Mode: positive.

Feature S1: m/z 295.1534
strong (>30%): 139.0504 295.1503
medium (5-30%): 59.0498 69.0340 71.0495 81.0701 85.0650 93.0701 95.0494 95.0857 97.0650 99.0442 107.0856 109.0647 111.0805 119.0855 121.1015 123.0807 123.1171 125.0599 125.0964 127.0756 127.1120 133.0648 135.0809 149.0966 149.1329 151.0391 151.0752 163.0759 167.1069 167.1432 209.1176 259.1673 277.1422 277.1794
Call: Ion formula probably C14H24NaO5+. (p = 0.56). It comes off at 158 s.
Peaks: 59.0498 = C3H7O+; 69.0340 = C4H5O+; 71.0495 = C4H7O+; 81.0701 = C6H9+; 85.0650 = C5H9O+; 93.0701 = C7H9+; 95.0494 = C6H7O+; 95.0857 = C7H11+; 97.0650 = C6H9O+; 99.0442 = C5H7O2+; 107.0856 = C8H11+; 109.0647 = C7H9O+; 111.0805 = C7H11O+; 119.0855 = C9H11+; 123.1171 = C9H15+; 125.0599 = C7H9O2+; 127.0756 = C7H11O2+; 127.1120 = C8H15O+; 133.0648 = C9H9O+; 135.0809 = C9H11O+; 149.0966 = C10H13O+; 149.1329 = C11H17+; 151.0391 = C8H7O3+; 151.0752 = C9H11O2+; 167.1069 = C10H15O2+; 167.1432 = C11H19O+; 209.1176 = C12H17O3+; 277.1422 = C14H22NaO4+; 295.1503 = precursor

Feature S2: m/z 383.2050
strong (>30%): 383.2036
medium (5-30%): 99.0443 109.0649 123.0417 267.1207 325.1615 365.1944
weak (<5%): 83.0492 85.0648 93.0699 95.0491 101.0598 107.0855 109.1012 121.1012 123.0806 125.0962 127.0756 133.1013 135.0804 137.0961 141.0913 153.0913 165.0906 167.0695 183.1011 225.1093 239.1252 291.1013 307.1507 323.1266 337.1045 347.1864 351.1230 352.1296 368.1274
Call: Ion C18H32NaO7+, likely [M+Na]+ of C18H32O7; structure open. (p = 0.77). It comes off at 158 s.
Peaks: 83.0492 = C5H7O+; 85.0648 = C5H9O+; 93.0699 = C7H9+; 95.0491 = C6H7O+; 99.0443 = C5H7O2+; 101.0598 = C5H9O2+; 107.0855 = C8H11+; 109.0649 = C7H9O+; 109.1012 = C8H13+; 123.0417 = C5H8NaO2+; 127.0756 = C7H11O2+; 135.0804 = C9H11O+; 137.0961 = C9H13O+; 141.0913 = C8H13O2+; 153.0913 = C9H13O2+; 165.0906 = C10H13O2+; 167.0695 = C9H11O3+; 183.1011 = C10H15O3+; 225.1093 = C10H18NaO4+; 239.1252 = C11H20NaO4+; 267.1207 = C12H20NaO5+; 307.1507 = C15H24NaO5+; 325.1615 = C15H26NaO6+; 365.1944 = C18H30NaO6+; 383.2036 = precursor

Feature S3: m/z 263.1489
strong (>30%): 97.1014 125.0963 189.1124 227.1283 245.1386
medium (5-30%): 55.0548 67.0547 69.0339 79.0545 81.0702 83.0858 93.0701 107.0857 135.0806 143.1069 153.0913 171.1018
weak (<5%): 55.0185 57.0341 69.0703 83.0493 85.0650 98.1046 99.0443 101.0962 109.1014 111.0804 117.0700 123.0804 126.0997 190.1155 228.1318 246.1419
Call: Likely the lipid MG 9:1;O2 (C12H22O6, [M+H]+). (p = 0.78). It comes off at 159 s.
Peaks: 55.0548 = C4H7+; 57.0341 = C3H5O+; 67.0547 = C5H7+; 69.0339 = C4H5O+; 79.0545 = C6H7+; 81.0702 = C6H9+; 83.0858 = C6H11+; 93.0701 = C7H9+; 97.1014 = C7H13+; 107.0857 = C8H11+; 109.1014 = C8H13+; 135.0806 = C9H11O+; 143.1069 = C8H15O2+; 153.0913 = C9H13O2+; 171.1018 = C9H15O3+; 189.1124 = C9H17O4+; 227.1283 = C12H19O4+; 245.1386 = C12H21O5+

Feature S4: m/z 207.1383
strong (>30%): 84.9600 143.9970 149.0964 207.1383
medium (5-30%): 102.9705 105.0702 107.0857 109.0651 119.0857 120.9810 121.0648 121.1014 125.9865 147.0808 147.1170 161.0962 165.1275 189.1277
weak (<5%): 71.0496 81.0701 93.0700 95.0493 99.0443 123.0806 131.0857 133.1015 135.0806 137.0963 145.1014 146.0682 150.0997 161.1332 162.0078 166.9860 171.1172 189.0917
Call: Ion formula C13H19O2+; adduct and structure open. Much of the strong signal is not assigned to this ion. It comes off at 159 s.

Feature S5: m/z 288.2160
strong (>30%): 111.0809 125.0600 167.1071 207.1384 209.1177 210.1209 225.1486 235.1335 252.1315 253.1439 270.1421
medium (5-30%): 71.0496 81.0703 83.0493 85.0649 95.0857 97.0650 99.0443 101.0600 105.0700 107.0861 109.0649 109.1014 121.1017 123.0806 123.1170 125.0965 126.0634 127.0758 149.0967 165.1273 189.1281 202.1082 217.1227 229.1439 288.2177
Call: Ion formula probably C15H30NO4+. This scan alone may not settle the call. (p = 0.76). It comes off at 160 s.
Peaks: 71.0496 = C4H7O+; 81.0703 = C6H9+; 83.0493 = C5H7O+; 85.0649 = C5H9O+; 95.0857 = C7H11+; 97.0650 = C6H9O+; 99.0443 = C5H7O2+; 101.0600 = C5H9O2+; 105.0700 = C8H9+; 107.0861 = C8H11+; 109.0649 = C7H9O+; 109.1014 = C8H13+; 111.0809 = C7H11O+; 123.1170 = C9H15+; 125.0600 = C7H9O2+; 127.0758 = C7H11O2+; 149.0967 = C10H13O+; 189.1281 = C13H17O+; 202.1082 = C9H16NO4+; 207.1384 = C13H19O2+; 225.1486 = C13H21O3+; 229.1439 = C12H21O4+; 288.2177 = precursor

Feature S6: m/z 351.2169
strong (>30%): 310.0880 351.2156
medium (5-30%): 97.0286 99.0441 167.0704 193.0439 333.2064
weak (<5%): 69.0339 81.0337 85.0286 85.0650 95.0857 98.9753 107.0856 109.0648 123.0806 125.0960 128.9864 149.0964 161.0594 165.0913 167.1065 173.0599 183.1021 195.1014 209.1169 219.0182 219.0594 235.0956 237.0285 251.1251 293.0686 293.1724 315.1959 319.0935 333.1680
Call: Ion formula C20H31O5+; adduct and structure open. This scan alone may not settle the call. It comes off at 161 s.

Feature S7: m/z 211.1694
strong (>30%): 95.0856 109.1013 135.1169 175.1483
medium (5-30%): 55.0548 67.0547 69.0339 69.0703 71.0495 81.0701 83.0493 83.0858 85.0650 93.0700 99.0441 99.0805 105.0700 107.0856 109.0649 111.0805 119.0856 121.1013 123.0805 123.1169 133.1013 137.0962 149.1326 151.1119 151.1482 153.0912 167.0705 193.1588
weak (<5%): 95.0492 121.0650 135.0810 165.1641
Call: Ion C13H23O2+, likely [M+H]+ of C13H22O2; structure open. (p = 0.83). It comes off at 162 s.
Peaks: 55.0548 = C4H7+; 67.0547 = C5H7+; 69.0339 = C4H5O+; 69.0703 = C5H9+; 71.0495 = C4H7O+; 81.0701 = C6H9+; 83.0493 = C5H7O+; 83.0858 = C6H11+; 85.0650 = C5H9O+; 93.0700 = C7H9+; 95.0856 = C7H11+; 99.0441 = C5H7O2+; 99.0805 = C6H11O+; 105.0700 = C8H9+; 107.0856 = C8H11+; 109.0649 = C7H9O+; 109.1013 = C8H13+; 111.0805 = C7H11O+; 123.1169 = C9H15+; 135.1169 = C10H15+; 137.0962 = C9H13O+; 149.1326 = C11H17+; 151.1119 = C10H15O+; 151.1482 = C11H19+; 153.0912 = C9H13O2+; 165.1641 = C12H21+; 175.1483 = C13H19+; 193.1588 = C13H21O+

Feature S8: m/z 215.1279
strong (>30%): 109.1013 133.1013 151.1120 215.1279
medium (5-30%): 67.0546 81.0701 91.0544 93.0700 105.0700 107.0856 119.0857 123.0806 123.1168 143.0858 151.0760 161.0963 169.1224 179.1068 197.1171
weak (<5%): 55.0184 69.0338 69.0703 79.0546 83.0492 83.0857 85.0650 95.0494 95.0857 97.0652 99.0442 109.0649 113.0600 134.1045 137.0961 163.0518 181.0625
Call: A weak lead: FA 11:2;O2, C11H18O4, [M+H]+. (p = 0.60). It comes off at 162 s.
Peaks: 67.0546 = C5H7+; 69.0703 = C5H9+; 81.0701 = C6H9+; 91.0544 = C7H7+; 93.0700 = C7H9+; 95.0857 = C7H11+; 105.0700 = C8H9+; 107.0856 = C8H11+; 109.1013 = C8H13+; 119.0857 = C9H11+; 123.1168 = C9H15+; 143.0858 = C11H11+; 151.0760 = C9H11O2+; 151.1120 = C10H15O+; 161.0963 = C11H13O+; 169.1224 = C10H17O2+; 179.1068 = C11H15O2+; 197.1171 = C11H17O3+; 215.1279 = precursor

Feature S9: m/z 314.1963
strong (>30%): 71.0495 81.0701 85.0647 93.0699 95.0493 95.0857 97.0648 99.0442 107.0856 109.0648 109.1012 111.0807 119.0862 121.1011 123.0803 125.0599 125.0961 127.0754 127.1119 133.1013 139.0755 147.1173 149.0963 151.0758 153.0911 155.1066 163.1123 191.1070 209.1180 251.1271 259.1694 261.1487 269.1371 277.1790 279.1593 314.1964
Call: Ion C16H28NO5+, likely [M+NH4]+ of C16H24O5; structure open. (p = 0.81). It comes off at 162 s.
Peaks: 71.0495 = C4H7O+; 81.0701 = C6H9+; 85.0647 = C5H9O+; 93.0699 = C7H9+; 95.0493 = C6H7O+; 95.0857 = C7H11+; 97.0648 = C6H9O+; 99.0442 = C5H7O2+; 107.0856 = C8H11+; 109.0648 = C7H9O+; 109.1012 = C8H13+; 111.0807 = C7H11O+; 119.0862 = C9H11+; 125.0599 = C7H9O2+; 127.0754 = C7H11O2+; 127.1119 = C8H15O+; 139.0755 = C8H11O2+; 147.1173 = C11H15+; 149.0963 = C10H13O+; 151.0758 = C9H11O2+; 153.0911 = C9H13O2+; 155.1066 = C9H15O2+; 163.1123 = C11H15O+; 209.1180 = C12H17O3+; 251.1271 = C14H19O4+; 261.1487 = C16H21O3+; 269.1371 = C14H21O5+; 279.1593 = C16H23O4+; 314.1964 = precursor

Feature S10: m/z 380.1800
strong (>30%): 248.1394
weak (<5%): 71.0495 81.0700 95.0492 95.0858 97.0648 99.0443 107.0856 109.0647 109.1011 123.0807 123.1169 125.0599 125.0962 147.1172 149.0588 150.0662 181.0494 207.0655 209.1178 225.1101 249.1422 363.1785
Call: Likely CCCCCC(=O)Cc1cnc2ccn(C3OC(CO)C(O)C3O)c(=O)n12 (C18H25N3O6, [M+H]+). Class: Pyrimidine nucleosides. (p = 0.74). It comes off at 163 s.
Possible structures for C18H25N3O6 [M+H]+ (probability): CCCCCC(=O)Cc1cnc2ccn(C3OC(CO)C(O)C3O)c(=O)n12: 0.74; not listed: 0.26
Peaks: 150.0662 = C7H8N3O+; 248.1394 = C13H18N3O2+

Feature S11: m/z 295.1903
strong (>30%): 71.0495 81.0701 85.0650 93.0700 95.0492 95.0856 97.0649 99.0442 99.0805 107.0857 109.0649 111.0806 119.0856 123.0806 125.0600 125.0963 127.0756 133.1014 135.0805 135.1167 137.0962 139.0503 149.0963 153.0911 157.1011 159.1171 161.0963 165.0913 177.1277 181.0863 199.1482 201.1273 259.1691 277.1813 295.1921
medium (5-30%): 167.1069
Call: Ion C17H27O4+, likely [M+H]+ of C17H26O4; structure open. (p = 0.80). It comes off at 164 s.
Peaks: 71.0495 = C4H7O+; 81.0701 = C6H9+; 85.0650 = C5H9O+; 93.0700 = C7H9+; 95.0492 = C6H7O+; 95.0856 = C7H11+; 97.0649 = C6H9O+; 99.0442 = C5H7O2+; 99.0805 = C6H11O+; 107.0857 = C8H11+; 109.0649 = C7H9O+; 111.0806 = C7H11O+; 119.0856 = C9H11+; 125.0600 = C7H9O2+; 127.0756 = C7H11O2+; 135.0805 = C9H11O+; 135.1167 = C10H15+; 137.0962 = C9H13O+; 149.0963 = C10H13O+; 153.0911 = C9H13O2+; 157.1011 = C12H13+; 159.1171 = C12H15+; 161.0963 = C11H13O+; 165.0913 = C10H13O2+; 167.1069 = C10H15O2+; 177.1277 = C12H17O+; 181.0863 = C10H13O3+; 199.1482 = C15H19+; 201.1273 = C14H17O+; 259.1691 = C17H23O2+; 277.1813 = C17H25O3+; 295.1921 = precursor

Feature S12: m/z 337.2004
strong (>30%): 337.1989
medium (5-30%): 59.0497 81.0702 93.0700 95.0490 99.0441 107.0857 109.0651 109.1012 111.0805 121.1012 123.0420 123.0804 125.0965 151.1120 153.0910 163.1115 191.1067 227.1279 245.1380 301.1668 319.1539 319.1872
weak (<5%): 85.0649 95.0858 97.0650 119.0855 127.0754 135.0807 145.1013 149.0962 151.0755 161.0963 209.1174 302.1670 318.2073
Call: Ion formula probably C19H29O5+. The call may need more than this one scan. (p = 0.63). It comes off at 164 s.
Peaks: 59.0497 = C3H7O+; 81.0702 = C6H9+; 85.0649 = C5H9O+; 93.0700 = C7H9+; 95.0490 = C6H7O+; 95.0858 = C7H11+; 97.0650 = C6H9O+; 99.0441 = C5H7O2+; 107.0857 = C8H11+; 109.0651 = C7H9O+; 109.1012 = C8H13+; 111.0805 = C7H11O+; 119.0855 = C9H11+; 127.0754 = C7H11O2+; 135.0807 = C9H11O+; 145.1013 = C11H13+; 149.0962 = C10H13O+; 151.0755 = C9H11O2+; 151.1120 = C10H15O+; 153.0910 = C9H13O2+; 161.0963 = C11H13O+; 163.1115 = C11H15O+; 191.1067 = C12H15O2+; 209.1174 = C12H17O3+; 227.1279 = C12H19O4+; 245.1380 = C12H21O5+; 337.1989 = precursor

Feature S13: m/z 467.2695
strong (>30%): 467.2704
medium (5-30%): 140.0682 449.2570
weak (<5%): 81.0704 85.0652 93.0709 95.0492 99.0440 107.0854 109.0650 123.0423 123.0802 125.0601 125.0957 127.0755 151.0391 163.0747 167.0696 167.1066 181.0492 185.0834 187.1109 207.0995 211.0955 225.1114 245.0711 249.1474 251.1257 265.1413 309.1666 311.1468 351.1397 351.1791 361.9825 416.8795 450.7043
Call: Small ions: 107.0854 C8H11+, 93.0709 C7H9+, 81.0704 C6H9+. It comes off at 165 s.

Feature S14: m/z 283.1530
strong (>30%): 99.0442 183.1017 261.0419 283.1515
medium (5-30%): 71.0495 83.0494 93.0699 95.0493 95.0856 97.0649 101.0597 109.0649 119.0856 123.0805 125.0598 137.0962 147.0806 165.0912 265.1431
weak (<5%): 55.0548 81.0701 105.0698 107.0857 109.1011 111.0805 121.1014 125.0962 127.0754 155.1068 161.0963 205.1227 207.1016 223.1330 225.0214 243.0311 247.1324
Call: Mass differences fit C6H10O4 to 137.0962. Small ions: 119.0856 C9H11+, 107.0857 C8H11+, 95.0856 C7H11+, 93.0699 C7H9+, 81.0701 C6H9+. It comes off at 165 s.

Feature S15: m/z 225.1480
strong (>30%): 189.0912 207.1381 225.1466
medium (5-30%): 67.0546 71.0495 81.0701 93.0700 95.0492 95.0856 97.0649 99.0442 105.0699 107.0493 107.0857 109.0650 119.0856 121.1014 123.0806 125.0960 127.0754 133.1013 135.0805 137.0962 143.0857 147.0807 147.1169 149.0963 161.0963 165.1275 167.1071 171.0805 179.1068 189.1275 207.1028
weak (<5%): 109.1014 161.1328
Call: Mass differences fit H2O to 207.1381, 2 H2O to 189.1275, C2H6O to 179.1068, C2H4O2 to 165.1275. Small ions: 147.1169 C11H15+, 119.0856 C9H11+, 107.0857 C8H11+, 105.0699 C8H9+, 95.0856 C7H11+, 93.0700 C7H9+, 81.0701 C6H9+, 67.0546 C5H7+. It comes off at 165 s.

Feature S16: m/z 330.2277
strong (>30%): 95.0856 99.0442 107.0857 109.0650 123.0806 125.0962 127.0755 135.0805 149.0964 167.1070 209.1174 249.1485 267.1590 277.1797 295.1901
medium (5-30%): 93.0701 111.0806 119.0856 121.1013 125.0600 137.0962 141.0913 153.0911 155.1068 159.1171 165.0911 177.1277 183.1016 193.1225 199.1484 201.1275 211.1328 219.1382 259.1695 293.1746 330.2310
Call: Ion C17H32NO5+, likely [M+NH4]+ of C17H28O5; structure open. (p = 0.88). It comes off at 167 s.
Peaks: 93.0701 = C7H9+; 95.0856 = C7H11+; 99.0442 = C5H7O2+; 107.0857 = C8H11+; 109.0650 = C7H9O+; 111.0806 = C7H11O+; 119.0856 = C9H11+; 125.0600 = C7H9O2+; 127.0755 = C7H11O2+; 135.0805 = C9H11O+; 137.0962 = C9H13O+; 141.0913 = C8H13O2+; 149.0964 = C10H13O+; 153.0911 = C9H13O2+; 155.1068 = C9H15O2+; 159.1171 = C12H15+; 165.0911 = C10H13O2+; 167.1070 = C10H15O2+; 177.1277 = C12H17O+; 183.1016 = C10H15O3+; 199.1484 = C15H19+; 201.1275 = C14H17O+; 211.1328 = C12H19O3+; 219.1382 = C14H19O2+; 249.1485 = C15H21O3+; 259.1695 = C17H23O2+; 267.1590 = C15H23O4+; 277.1797 = C17H25O3+; 295.1901 = C17H27O4+; 330.2310 = precursor

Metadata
Organism or sample type: Homo sapiens
MS platform: Q Exactive
Study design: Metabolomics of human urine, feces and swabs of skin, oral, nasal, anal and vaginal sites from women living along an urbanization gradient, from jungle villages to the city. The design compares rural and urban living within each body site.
Extract: ethanol-water (9:1)
Method: C18 positive ESI, Q Exactive
Material: arm skin
Clinical group: healthy
Data set: Amerindians UrbanizationGradient
Repository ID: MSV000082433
